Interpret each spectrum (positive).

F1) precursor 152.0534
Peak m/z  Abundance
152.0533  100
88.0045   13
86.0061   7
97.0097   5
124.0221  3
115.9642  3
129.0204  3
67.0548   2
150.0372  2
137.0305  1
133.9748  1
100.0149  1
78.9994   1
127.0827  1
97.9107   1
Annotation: Neutral losses: C2H4 to 124.0221. Assigned ions: 124.0221 C6H6NS+, 86.0061 C3H4NS+, 67.0548 C5H7+. Tentative composition C8H10NS+. RT 3.6 min.

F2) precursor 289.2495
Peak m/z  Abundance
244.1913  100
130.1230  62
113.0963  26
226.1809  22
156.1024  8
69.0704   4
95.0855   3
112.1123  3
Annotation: Neutral losses: C2H7N to 244.1913. Tentative composition C15H33N2O3+. (p = 0.86). RT 4.7 min.

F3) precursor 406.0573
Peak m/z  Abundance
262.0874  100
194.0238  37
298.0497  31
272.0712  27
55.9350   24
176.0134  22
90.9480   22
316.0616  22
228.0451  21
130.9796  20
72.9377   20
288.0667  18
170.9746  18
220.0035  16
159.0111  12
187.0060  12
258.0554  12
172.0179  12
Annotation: Fragments: 316.0616 C19H10NO4+, 288.0667 C18H10NO3+, 272.0712 C18H10NO2+. Tentative composition C21H12NO8+. RT 0.9 min.

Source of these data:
Source given for the study: AH 48
Instrument: Q Exactive
Dataset: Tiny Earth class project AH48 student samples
Tags: Tiny Earth, AH 48, student experiment
